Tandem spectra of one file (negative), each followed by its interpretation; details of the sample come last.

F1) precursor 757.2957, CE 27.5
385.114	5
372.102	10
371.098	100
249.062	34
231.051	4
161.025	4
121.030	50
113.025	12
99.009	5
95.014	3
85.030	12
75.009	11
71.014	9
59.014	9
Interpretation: Small ions: 113.025 C5H5O3-, 99.009 C4H3O3-, 85.030 C4H5O2-, 75.009 C2H3O3-, 71.014 C3H3O2-, 59.014 C2H3O2-. Candidate ion formulas, none certain: C41H45N2O12- 0.08.

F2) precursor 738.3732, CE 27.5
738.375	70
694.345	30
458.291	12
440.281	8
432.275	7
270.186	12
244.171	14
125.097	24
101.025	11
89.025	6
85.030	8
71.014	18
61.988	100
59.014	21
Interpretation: Small ions: 125.097 C8H13O-, 101.025 C4H5O3-, 89.025 C3H5O3-, 85.030 C4H5O2-, 71.014 C3H3O2-, 59.014 C2H3O2-.

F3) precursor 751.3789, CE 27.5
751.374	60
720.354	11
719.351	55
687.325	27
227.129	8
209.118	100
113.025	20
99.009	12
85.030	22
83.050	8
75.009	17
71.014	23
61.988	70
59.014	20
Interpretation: Small ions: 113.025 C5H5O3-, 99.009 C4H3O3-, 85.030 C4H5O2-, 83.050 C5H7O-, 75.009 C2H3O3-, 71.014 C3H3O2-, 59.014 C2H3O2-.

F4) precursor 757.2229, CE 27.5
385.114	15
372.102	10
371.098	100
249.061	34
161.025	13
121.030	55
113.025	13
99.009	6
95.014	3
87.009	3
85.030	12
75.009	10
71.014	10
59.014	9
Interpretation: Small ions: 113.025 C5H5O3-, 99.009 C4H3O3-, 85.030 C4H5O2-, 75.009 C2H3O3-, 71.014 C3H3O2-, 59.014 C2H3O2-.

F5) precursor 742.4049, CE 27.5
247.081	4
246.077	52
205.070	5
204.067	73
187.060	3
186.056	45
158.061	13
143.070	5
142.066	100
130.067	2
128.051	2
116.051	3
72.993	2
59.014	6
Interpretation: Small ions: 142.066 C10H8N-, 59.014 C2H3O2-.

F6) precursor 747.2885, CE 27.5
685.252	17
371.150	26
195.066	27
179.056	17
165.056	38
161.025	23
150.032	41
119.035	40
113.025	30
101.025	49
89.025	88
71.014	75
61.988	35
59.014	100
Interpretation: Best ion formula, uncertain: C37H47O16-.
Fragment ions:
- m/z 685.252 C35H41O14- loss of C2H6O2
- m/z 371.150 C21H23O6-
- m/z 195.066 C10H11O4-
- m/z 179.056 C6H11O6-
- m/z 165.056 C9H9O3-
- m/z 161.025 C9H5O3-
- m/z 150.032 C8H6O3-•
- m/z 119.035 C4H7O4-
- m/z 113.025 C5H5O3-
- m/z 101.025 C4H5O3-
- m/z 89.025 C3H5O3-
- m/z 71.014 C3H3O2-
- m/z 59.014 C2H3O2-

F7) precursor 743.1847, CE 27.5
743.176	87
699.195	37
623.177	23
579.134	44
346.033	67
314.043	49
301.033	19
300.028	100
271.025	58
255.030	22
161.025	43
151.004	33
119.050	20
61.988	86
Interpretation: Precursor loses CO2 to 699.195. Candidate ion formulas, none certain: C35H36ClN2O14- 0.10.

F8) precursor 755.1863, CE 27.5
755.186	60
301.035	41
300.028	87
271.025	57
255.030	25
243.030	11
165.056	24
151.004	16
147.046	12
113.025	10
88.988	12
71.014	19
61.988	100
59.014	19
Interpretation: Small ions: 113.025 C5H5O3-, 71.014 C3H3O2-, 59.014 C2H3O2-.

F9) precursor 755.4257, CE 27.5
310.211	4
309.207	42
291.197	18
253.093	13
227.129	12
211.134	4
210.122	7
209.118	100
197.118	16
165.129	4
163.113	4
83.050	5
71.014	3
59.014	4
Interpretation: Not annotated.

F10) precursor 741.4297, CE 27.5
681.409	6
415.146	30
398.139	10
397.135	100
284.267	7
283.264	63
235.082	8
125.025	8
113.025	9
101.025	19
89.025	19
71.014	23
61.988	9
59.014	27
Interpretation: Small ions: 125.025 C6H5O3-, 113.025 C5H5O3-, 101.025 C4H5O3-, 89.025 C3H5O3-, 71.014 C3H3O2-, 59.014 C2H3O2-.

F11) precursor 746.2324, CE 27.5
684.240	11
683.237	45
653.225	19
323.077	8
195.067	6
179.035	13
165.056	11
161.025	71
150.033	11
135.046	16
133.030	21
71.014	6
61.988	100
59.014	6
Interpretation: Small ions: 71.014 C3H3O2-, 59.014 C2H3O2-.

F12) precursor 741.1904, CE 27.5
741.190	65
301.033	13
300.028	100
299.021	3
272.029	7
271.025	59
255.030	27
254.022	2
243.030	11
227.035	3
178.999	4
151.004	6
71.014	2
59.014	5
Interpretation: [M-H]- of C32H38O20; a weak lead is CC1OC(OCC2OC(Oc3c(-c4ccc(O)c(O)c4)oc4cc(O)cc(O)c4c3=O)C(OC3OCC(O)(CO)C3O)C(O)C2O)C(O)C(O)C1O or something close to it. Likely class: Flavonoids.
Fragment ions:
- m/z 741.190 C32H37O20- precursor
- m/z 300.028 C15H8O7-•
- m/z 243.030 C13H7O5-
- m/z 59.014 C2H3O2-
Structure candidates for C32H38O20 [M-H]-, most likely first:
- CC1OC(OCC2OC(Oc3c(-c4ccc(O)c(O)c4)oc4cc(O)cc(O)c4c3=O)C(OC3OCC(O)(CO)C3O)C(O)C2O)C(O)C(O)C1O (0.20)
- Helicianeoide B, CC1OC(Oc2c(-c3ccc(O)c(O)c3)oc3cc(O)cc(O)c3c2=O)C(OC2OC(COC3OCC(O)C(O)C3O)C(O)C(O)C2O)C(O)C1O (0.05)
- quercetin 3-(2G-xylosylrutinoside), CC1OC(OCC2OC(Oc3c(-c4ccc(O)c(O)c4)oc4cc(O)cc(O)c4c3=O)C(OC3OCC(O)C(O)C3O)C(O)C2O)C(O)C(O)C1O (0.05)
- other (0.70)

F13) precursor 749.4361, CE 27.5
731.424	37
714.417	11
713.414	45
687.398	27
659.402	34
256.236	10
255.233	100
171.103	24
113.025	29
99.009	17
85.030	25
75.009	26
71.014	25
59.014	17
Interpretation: Small ions: 171.103 C9H15O3-, 113.025 C5H5O3-, 99.009 C4H3O3-, 85.030 C4H5O2-, 75.009 C2H3O3-, 71.014 C3H3O2-, 59.014 C2H3O2-.

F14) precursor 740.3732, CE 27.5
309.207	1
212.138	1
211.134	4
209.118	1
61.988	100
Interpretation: Candidate ion formulas, none certain: C51H50NO4- 0.17.

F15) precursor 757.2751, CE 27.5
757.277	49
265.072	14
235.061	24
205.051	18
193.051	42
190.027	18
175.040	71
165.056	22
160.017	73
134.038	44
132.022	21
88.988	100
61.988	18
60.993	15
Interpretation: Candidate ion formulas, none certain: C44H41N2O10- 0.20.

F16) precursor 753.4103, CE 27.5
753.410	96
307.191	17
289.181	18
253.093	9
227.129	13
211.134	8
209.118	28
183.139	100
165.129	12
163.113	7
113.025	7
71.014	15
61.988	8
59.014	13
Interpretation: Small ions: 165.129 C11H17O-, 163.113 C11H15O-, 113.025 C5H5O3-, 71.014 C3H3O2-, 59.014 C2H3O2-. Candidate ion formulas, none certain: C45H57N2O8- 0.11.

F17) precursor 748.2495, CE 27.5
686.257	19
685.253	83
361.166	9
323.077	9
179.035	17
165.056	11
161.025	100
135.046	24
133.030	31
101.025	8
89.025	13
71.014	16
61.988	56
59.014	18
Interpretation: Small ions: 101.025 C4H5O3-, 89.025 C3H5O3-, 71.014 C3H3O2-, 59.014 C2H3O2-.

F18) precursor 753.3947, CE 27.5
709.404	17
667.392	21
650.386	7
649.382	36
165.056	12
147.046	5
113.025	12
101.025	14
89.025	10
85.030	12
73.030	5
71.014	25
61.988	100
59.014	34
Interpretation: Small ions: 113.025 C5H5O3-, 101.025 C4H5O3-, 89.025 C3H5O3-, 85.030 C4H5O2-, 73.030 C3H5O2-, 71.014 C3H3O2-, 59.014 C2H3O2-.

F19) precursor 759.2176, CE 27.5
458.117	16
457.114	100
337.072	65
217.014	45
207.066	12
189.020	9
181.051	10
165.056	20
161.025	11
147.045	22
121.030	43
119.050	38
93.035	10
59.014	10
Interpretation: Small ions: 93.035 C6H5O-, 59.014 C2H3O2-.

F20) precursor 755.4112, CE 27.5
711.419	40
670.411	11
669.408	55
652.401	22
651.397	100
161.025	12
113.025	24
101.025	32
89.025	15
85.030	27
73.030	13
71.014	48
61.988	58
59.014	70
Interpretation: Small ions: 113.025 C5H5O3-, 101.025 C4H5O3-, 89.025 C3H5O3-, 85.030 C4H5O2-, 73.030 C3H5O2-, 71.014 C3H3O2-, 59.014 C2H3O2-.

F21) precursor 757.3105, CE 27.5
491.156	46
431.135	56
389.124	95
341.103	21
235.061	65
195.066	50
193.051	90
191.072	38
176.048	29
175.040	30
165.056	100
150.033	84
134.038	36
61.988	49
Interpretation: No confident match or formula.

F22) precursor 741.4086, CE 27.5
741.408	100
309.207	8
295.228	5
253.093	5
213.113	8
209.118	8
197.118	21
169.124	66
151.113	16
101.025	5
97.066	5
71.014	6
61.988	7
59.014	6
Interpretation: Best ion formula, uncertain: C38H61O14-.
Fragment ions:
- m/z 741.408 C38H61O14- precursor
- m/z 309.207 C18H29O4-
- m/z 295.228 C18H31O3-
- m/z 253.093 C9H17O8-
- m/z 213.113 C11H17O4-
- m/z 209.118 C12H17O3-
- m/z 197.118 C11H17O3-
- m/z 169.124 C10H17O2-
- m/z 151.113 C10H15O-
- m/z 101.025 C4H5O3-
- m/z 97.066 C6H9O-
- m/z 71.014 C3H3O2-
- m/z 59.014 C2H3O2-

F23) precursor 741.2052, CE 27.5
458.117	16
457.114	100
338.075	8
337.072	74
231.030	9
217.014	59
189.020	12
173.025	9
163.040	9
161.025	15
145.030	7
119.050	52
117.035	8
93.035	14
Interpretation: Small ions: 93.035 C6H5O-.

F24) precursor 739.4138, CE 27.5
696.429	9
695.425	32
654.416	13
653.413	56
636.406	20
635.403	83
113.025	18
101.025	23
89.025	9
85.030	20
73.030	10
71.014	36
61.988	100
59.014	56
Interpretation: Best ion formula, uncertain: C35H63O16-.
Fragment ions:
- m/z 695.425 C34H63O14- loss of CO2
- m/z 653.413 C32H61O13- loss of C3H2O3
- m/z 635.403 C32H59O12-
- m/z 113.025 C5H5O3-
- m/z 101.025 C4H5O3-
- m/z 89.025 C3H5O3-
- m/z 85.030 C4H5O2-
- m/z 73.030 C3H5O2-
- m/z 71.014 C3H3O2-
- m/z 59.014 C2H3O2-

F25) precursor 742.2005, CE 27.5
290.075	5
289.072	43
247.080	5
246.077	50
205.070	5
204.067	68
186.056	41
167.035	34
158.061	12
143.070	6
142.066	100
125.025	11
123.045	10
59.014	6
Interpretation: Small ions: 142.066 C10H8N-, 125.025 C6H5O3-, 123.045 C7H7O2-, 59.014 C2H3O2-.

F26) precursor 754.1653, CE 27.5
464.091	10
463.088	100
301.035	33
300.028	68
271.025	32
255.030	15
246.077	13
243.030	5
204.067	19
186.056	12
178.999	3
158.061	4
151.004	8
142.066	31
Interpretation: Best ion formula, uncertain: C32H36NO18S-.
Fragment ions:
- m/z 463.088 C21H19O12-
- m/z 301.035 C15H9O7-
- m/z 300.028 C15H8O7-•
- m/z 246.077 C13H12NO4-
- m/z 243.030 C13H7O5-
- m/z 204.067 C11H10NO3-
- m/z 186.056 C11H8NO2-
- m/z 142.066 C10H8N-

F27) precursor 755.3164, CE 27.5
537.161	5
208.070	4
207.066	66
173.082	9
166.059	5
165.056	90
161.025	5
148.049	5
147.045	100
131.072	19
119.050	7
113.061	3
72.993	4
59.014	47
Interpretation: Small ions: 173.082 C8H13O4-, 131.072 C6H11O3-, 59.014 C2H3O2-.

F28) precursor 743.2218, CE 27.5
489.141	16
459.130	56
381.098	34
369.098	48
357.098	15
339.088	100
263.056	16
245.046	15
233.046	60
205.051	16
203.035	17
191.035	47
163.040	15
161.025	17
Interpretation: Candidate ion formulas, none certain: C33H43O17S- 0.10.

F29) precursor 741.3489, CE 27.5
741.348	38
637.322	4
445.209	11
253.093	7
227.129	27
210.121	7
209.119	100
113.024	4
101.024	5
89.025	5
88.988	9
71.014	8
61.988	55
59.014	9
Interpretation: Small ions: 71.014 C3H3O2-, 59.014 C2H3O2-.

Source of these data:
Study organism: Ziziphus jujuba
Mass spectrometer: Q Exactive
Study: Reference metabolome of Ziziphus jujuba, several tissues, redundant spectra removed
